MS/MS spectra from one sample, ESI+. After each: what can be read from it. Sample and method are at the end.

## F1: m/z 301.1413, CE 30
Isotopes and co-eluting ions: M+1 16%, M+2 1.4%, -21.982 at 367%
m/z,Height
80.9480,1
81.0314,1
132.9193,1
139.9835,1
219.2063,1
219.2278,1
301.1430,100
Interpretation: Composition C16H22NaO4+; not identified further. Another ion of the same compound would help confirm this. It comes off at 78 s.

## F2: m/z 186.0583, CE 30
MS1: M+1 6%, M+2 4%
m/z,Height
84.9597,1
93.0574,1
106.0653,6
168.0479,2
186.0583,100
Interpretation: Tentative composition C8H12NO2S+. The call may need more than this one scan. It comes off at 83 s.
Peak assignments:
- 93.0574 = C6H7N+•
- 106.0653 = C7H8N+ (CH4O2S lost)
- 168.0479 = C8H10NOS+ (H2O lost)
- 186.0583 = C8H12NO2S+ (precursor)

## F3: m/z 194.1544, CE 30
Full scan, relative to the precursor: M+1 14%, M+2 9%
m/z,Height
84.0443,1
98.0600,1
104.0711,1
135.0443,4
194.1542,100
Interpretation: Tentative composition C12H20NO+. The call may need more than this one scan. It comes off at 87 s.

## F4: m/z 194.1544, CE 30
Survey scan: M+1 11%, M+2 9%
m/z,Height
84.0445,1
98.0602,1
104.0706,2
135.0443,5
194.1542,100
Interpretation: Tentative composition C12H20NO+. The call may need more than this one scan. It comes off at 76 s.

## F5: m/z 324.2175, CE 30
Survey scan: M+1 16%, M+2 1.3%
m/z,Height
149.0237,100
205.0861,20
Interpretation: C18H30NO4+; most likely C18H26O4 as [M+NH4]+. No structure assigned. Likely class: Benzene and substituted derivatives. It comes off at 81 s.
Peak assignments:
- 149.0237 = C8H5O3+
Structure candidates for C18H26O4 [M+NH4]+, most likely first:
- 1-O-butyl 2-O-hexyl benzene-1,2-dicarboxylate, CCCCCCOC(=O)c1ccccc1C(=O)OCCCC (0.12)
- other (0.88)

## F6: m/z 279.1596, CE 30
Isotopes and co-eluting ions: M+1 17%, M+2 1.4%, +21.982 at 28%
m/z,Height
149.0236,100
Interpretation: [M+H]+ of C16H22O4; a weak lead is Dibutyl phthalate, CCCCOC(=O)c1ccccc1C(=O)OCCCC or something close to it. Likely class: Benzene and substituted derivatives. It comes off at 87 s.
Peak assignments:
- 149.0236 = C8H5O3+
Structure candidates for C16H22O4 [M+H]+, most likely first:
- Dibutyl phthalate, CCCCOC(=O)c1ccccc1C(=O)OCCCC (0.41)
- Diisobutyl phthalate, CC(C)COC(=O)c1ccccc1C(=O)OCC(C)C (0.04)
- Octyl hydrogen phthalate, CCCCCCCCOC(=O)c1ccccc1C(=O)O (0.04)
- other (0.51)

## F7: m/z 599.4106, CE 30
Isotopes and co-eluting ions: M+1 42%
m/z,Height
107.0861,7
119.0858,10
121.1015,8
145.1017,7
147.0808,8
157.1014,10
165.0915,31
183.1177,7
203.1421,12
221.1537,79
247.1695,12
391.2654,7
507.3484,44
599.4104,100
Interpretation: Tentative composition C40H55O4+. It comes off at 78 s.
Peak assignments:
- 107.0861 = C8H11+
- 119.0858 = C9H11+
- 145.1017 = C11H13+
- 147.0808 = C10H11O+
- 157.1014 = C12H13+
- 165.0915 = C10H13O2+
- 183.1177 = C14H15+
- 221.1537 = C14H21O2+
- 247.1695 = C16H23O2+
- 507.3484 = C33H47O4+ (C7H8 lost)
- 599.4104 = C40H55O4+ (precursor)

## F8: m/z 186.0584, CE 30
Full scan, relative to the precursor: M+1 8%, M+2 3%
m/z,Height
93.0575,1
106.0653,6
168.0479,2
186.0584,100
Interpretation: Tentative composition C8H12NO2S+. The call may need more than this one scan. It comes off at 80 s.
Peak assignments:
- 93.0575 = C6H7N+•
- 106.0653 = C7H8N+ (CH4O2S lost)
- 168.0479 = C8H10NOS+ (H2O lost)
- 186.0584 = C8H12NO2S+ (precursor)

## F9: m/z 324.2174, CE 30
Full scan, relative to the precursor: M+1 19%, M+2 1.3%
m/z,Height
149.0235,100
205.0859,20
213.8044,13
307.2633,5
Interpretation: C18H30NO4+; most likely C18H26O4 as [M+NH4]+. No structure assigned. It comes off at 86 s.
Peak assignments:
- 149.0235 = C8H5O3+
Structure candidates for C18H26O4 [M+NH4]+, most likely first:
- 1-O-butyl 2-O-hexyl benzene-1,2-dicarboxylate, CCCCCCOC(=O)c1ccccc1C(=O)OCCCC (0.12)
- other (0.88)

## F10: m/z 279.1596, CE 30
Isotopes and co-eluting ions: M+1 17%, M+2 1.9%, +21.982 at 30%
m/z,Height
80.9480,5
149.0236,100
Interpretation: [M+H]+ of C16H22O4; a weak lead is Dibutyl phthalate, CCCCOC(=O)c1ccccc1C(=O)OCCCC or something close to it. Likely class: Benzene and substituted derivatives. It comes off at 79 s.
Peak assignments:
- 149.0236 = C8H5O3+
Structure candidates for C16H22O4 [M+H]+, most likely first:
- Dibutyl phthalate, CCCCOC(=O)c1ccccc1C(=O)OCCCC (0.41)
- Diisobutyl phthalate, CC(C)COC(=O)c1ccccc1C(=O)OCC(C)C (0.04)
- Octyl hydrogen phthalate, CCCCCCCCOC(=O)c1ccccc1C(=O)O (0.04)
- other (0.51)

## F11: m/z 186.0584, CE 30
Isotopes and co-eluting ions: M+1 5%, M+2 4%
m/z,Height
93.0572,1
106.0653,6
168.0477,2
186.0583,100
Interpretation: Tentative composition C8H12NO2S+. The call may need more than this one scan. It comes off at 87 s.
Peak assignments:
- 93.0572 = C6H7N+•
- 106.0653 = C7H8N+ (CH4O2S lost)
- 168.0477 = C8H10NOS+ (H2O lost)
- 186.0583 = C8H12NO2S+ (precursor)

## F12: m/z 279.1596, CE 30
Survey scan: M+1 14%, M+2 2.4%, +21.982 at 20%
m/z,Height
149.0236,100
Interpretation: [M+H]+ of C16H22O4; a weak lead is Dibutyl phthalate, CCCCOC(=O)c1ccccc1C(=O)OCCCC or something close to it. Likely class: Benzene and substituted derivatives. It comes off at 77 s.
Peak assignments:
- 149.0236 = C8H5O3+
Structure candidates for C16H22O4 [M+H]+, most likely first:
- Dibutyl phthalate, CCCCOC(=O)c1ccccc1C(=O)OCCCC (0.47)
- Diisobutyl phthalate, CC(C)COC(=O)c1ccccc1C(=O)OCC(C)C (0.05)
- Octyl hydrogen phthalate, CCCCCCCCOC(=O)c1ccccc1C(=O)O (0.04)
- other (0.44)

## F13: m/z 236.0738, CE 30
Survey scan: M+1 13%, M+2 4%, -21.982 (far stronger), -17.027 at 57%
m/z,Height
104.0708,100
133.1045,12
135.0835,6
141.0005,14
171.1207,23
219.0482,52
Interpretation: Tentative composition C12H14NO2S+. The call may need more than this one scan. It comes off at 81 s.
Peak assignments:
- 141.0005 = C6H5O2S+ (C6H9N lost)
- 219.0482 = C12H11O2S+ (NH3 lost)

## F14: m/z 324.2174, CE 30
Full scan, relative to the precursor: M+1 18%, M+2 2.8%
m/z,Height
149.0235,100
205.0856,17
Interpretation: C18H30NO4+; most likely C18H26O4 as [M+NH4]+. No structure assigned. Likely class: Benzene and substituted derivatives. It comes off at 83 s.
Peak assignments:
- 149.0235 = C8H5O3+
Structure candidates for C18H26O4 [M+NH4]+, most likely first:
- 1-O-butyl 2-O-hexyl benzene-1,2-dicarboxylate, CCCCCCOC(=O)c1ccccc1C(=O)OCCCC (0.13)
- other (0.87)

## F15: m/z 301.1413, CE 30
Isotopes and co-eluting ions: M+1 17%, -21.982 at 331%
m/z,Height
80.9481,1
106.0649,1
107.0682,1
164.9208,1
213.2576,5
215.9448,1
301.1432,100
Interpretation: Composition C16H22NaO4+; not identified further. Another ion of the same compound would help confirm this. It comes off at 83 s.

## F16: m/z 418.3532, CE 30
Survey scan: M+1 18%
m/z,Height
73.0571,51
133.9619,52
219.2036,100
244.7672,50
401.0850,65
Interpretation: Tentative composition C23H48NO5+. A better scan would help confirm this. Some main peaks are unassigned, so the spectrum may be mixed. It comes off at 84 s.

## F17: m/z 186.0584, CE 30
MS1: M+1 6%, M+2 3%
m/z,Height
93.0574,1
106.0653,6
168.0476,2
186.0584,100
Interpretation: Tentative composition C8H12NO2S+. The call may need more than this one scan. It comes off at 76 s.
Peak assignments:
- 93.0574 = C6H7N+•
- 106.0653 = C7H8N+ (CH4O2S lost)
- 168.0476 = C8H10NOS+ (H2O lost)
- 186.0584 = C8H12NO2S+ (precursor)

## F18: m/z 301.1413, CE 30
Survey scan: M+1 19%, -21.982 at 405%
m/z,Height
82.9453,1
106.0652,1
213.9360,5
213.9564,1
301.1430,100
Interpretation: Composition C16H22NaO4+; not identified further. Another ion of the same compound would help confirm this. It comes off at 80 s.

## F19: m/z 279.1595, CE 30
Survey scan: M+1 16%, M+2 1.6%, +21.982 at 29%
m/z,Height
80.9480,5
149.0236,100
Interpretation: [M+H]+ of C16H22O4; a weak lead is Dibutyl phthalate, CCCCOC(=O)c1ccccc1C(=O)OCCCC or something close to it. Likely class: Benzene and substituted derivatives. It comes off at 84 s.
Peak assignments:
- 149.0236 = C8H5O3+
Structure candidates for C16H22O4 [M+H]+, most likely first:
- Dibutyl phthalate, CCCCOC(=O)c1ccccc1C(=O)OCCCC (0.41)
- Diisobutyl phthalate, CC(C)COC(=O)c1ccccc1C(=O)OCC(C)C (0.04)
- Octyl hydrogen phthalate, CCCCCCCCOC(=O)c1ccccc1C(=O)O (0.04)
- other (0.51)

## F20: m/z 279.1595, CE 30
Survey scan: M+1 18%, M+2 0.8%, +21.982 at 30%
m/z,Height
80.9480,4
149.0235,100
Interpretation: [M+H]+ of C16H22O4; a weak lead is Dibutyl phthalate, CCCCOC(=O)c1ccccc1C(=O)OCCCC or something close to it. Likely class: Benzene and substituted derivatives. It comes off at 82 s.
Peak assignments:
- 149.0235 = C8H5O3+
Structure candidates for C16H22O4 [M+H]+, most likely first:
- Dibutyl phthalate, CCCCOC(=O)c1ccccc1C(=O)OCCCC (0.41)
- Diisobutyl phthalate, CC(C)COC(=O)c1ccccc1C(=O)OCC(C)C (0.04)
- Octyl hydrogen phthalate, CCCCCCCCOC(=O)c1ccccc1C(=O)O (0.04)
- Butyl isobutyl phthalate, CCCCOC(=O)c1ccccc1C(=O)OCC(C)C (0.03)
- other (0.48)

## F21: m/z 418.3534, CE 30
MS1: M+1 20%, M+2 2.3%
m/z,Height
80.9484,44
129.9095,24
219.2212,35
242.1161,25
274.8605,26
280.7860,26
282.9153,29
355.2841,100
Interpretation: Tentative composition C23H48NO5+. A better scan would help confirm this. Some main peaks are unassigned, so the spectrum may be mixed. It comes off at 77 s.

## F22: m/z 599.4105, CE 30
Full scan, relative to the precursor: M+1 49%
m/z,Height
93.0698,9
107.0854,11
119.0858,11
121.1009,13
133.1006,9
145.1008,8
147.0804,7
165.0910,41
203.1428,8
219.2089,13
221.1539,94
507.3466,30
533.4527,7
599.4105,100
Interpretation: Tentative composition C40H55O4+. A better scan would help confirm this. It comes off at 87 s.
Peak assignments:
- 93.0698 = C7H9+
- 107.0854 = C8H11+
- 119.0858 = C9H11+
- 133.1006 = C10H13+
- 145.1008 = C11H13+
- 147.0804 = C10H11O+
- 165.0910 = C10H13O2+
- 203.1428 = C14H19O+
- 221.1539 = C14H21O2+
- 507.3466 = C33H47O4+ (C7H8 lost)
- 599.4105 = C40H55O4+ (precursor)

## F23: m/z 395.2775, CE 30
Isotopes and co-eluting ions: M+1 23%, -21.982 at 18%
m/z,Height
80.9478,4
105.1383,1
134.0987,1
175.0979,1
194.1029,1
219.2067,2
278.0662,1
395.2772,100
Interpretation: Composition C21H40NaO5+; not identified further. Another ion of the same compound would help confirm this. It comes off at 83 s.

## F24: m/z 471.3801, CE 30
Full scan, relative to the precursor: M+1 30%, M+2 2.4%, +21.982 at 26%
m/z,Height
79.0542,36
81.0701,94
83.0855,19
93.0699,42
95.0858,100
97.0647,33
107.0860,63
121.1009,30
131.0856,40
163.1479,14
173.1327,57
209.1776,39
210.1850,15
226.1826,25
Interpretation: Candidate ion formulas, none certain: C26H51N2O5+ 0.86. Assuming C26H51N2O5+: main product ions: 210.1850 C13H24NO+, 173.1327 C13H17+, 163.1479 C12H19+, 131.0856 C10H11+, 107.0860 C8H11+, 97.0647 C6H9O+, 95.0858 C7H11+, 93.0699 C7H9+, 83.0855 C6H11+, 81.0701 C6H9+, 79.0542 C6H7+. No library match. It comes off at 78 s.

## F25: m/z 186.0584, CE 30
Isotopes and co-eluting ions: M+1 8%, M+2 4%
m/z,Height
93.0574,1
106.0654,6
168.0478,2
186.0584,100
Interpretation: Tentative composition C8H12NO2S+. The call may need more than this one scan. It comes off at 85 s.
Peak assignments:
- 93.0574 = C6H7N+•
- 106.0654 = C7H8N+ (CH4O2S lost)
- 168.0478 = C8H10NOS+ (H2O lost)
- 186.0584 = C8H12NO2S+ (precursor)

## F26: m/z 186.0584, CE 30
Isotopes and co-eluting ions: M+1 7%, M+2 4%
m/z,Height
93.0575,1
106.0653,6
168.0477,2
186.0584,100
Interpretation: Tentative composition C8H12NO2S+. The call may need more than this one scan. It comes off at 78 s.
Peak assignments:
- 93.0575 = C6H7N+•
- 106.0653 = C7H8N+ (CH4O2S lost)
- 168.0477 = C8H10NOS+ (H2O lost)
- 186.0584 = C8H12NO2S+ (precursor)

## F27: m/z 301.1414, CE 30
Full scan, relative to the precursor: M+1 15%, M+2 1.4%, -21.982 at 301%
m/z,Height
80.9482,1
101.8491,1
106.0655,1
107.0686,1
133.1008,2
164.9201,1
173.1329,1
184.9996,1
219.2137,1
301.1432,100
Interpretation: Composition C16H22NaO4+; not identified further. Another ion of the same compound would help confirm this. It comes off at 88 s.

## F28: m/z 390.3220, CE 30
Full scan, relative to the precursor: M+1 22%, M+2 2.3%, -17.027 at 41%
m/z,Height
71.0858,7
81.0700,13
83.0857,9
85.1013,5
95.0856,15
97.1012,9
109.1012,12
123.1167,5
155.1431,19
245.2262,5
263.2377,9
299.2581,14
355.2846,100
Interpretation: Probably MG 18:1;O, C21H40O5, as [M+NH4]+. It comes off at 84 s.
Peak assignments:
- 71.0858 = C5H11+
- 81.0700 = C6H9+
- 83.0857 = C6H11+
- 85.1013 = C6H13+
- 95.0856 = C7H11+
- 97.1012 = C7H13+
- 109.1012 = C8H13+
- 123.1167 = C9H15+
- 155.1431 = C10H19O+
- 245.2262 = C18H29+
- 263.2377 = C18H31O+
- 299.2581 = C18H35O3+ (C3H9NO2 lost)
- 355.2846 = C21H39O4+ (H2O + NH3 lost)

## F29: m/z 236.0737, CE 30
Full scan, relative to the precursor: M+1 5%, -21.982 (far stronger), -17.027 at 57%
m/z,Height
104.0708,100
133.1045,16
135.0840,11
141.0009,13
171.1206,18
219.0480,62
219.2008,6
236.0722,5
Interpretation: Neutral losses: NH3 to 219.0480. Small ions: 104.0708 C4H10NO2+. No confident formula. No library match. It comes off at 87 s.

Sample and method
Organism or sample type: Arabidopsis thaliana
Acquired on: Thermo Q Exactive HF hybrid Orbitrap
Method: lipidomics, CSH C18, positive mode
Material: plant tissue
Study: Arabidopsis Nit1 knockout metabolomics
Accession: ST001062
